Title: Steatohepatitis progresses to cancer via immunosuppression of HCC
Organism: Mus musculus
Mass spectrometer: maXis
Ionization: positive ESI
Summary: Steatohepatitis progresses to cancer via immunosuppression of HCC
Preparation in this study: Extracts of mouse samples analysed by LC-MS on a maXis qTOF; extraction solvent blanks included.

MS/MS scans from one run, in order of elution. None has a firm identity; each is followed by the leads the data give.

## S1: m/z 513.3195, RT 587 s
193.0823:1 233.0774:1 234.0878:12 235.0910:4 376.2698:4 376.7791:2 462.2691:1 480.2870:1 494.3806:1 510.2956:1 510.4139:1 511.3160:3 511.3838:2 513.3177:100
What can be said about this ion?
Best ion formula, uncertain: C29H46NaO6+. A better scan would help confirm this.

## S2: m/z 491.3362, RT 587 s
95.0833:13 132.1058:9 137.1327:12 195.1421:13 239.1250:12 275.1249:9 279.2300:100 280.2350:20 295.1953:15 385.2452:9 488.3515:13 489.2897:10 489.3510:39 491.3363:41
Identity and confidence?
Fragments with one fitting formula: 137.1327 C10H17+.

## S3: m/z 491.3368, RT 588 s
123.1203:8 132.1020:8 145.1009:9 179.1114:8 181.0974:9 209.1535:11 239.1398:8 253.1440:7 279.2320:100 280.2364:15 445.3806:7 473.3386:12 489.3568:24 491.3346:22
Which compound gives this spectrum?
Best ion formula, uncertain: C29H47O6+. Another ion of the same compound would help confirm this. Estimated probability 0.51.
Peaks:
  145.1009: C11H13+
  209.1535: C13H21O2+
  253.1440: C14H21O4+
  279.2320: C18H31O2+
  491.3346: precursor

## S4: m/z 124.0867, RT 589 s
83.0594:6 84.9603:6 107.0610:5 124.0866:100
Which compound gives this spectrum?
Composition C6H10N3+; not identified further. Estimated probability 0.97.
Peaks:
  83.0594: C4H7N2+ (loss of C2H3N)
  107.0610: C6H7N2+ (loss of NH3)
  124.0866: precursor

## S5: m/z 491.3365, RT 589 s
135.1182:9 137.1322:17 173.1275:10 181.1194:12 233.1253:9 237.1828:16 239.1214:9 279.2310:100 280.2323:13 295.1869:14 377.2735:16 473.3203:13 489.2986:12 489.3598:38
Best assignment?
Best ion formula, uncertain: C29H47O6+. Another ion of the same compound would help confirm this.

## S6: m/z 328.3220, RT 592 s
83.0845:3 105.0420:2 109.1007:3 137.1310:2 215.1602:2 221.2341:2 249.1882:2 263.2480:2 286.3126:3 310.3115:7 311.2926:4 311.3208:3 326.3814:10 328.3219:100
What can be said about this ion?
Best ion formula, uncertain: C20H42NO2+.

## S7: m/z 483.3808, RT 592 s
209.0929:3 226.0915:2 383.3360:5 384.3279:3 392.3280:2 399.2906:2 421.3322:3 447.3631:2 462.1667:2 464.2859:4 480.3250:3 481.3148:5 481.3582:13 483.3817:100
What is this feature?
Best ion formula, uncertain: C30H52NaO3+. A better scan would help confirm this.

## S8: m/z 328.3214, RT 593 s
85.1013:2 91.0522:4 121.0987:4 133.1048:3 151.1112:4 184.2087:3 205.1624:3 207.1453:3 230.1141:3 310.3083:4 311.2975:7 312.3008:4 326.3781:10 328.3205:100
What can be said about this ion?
Composition C20H42NO2+; not identified further.
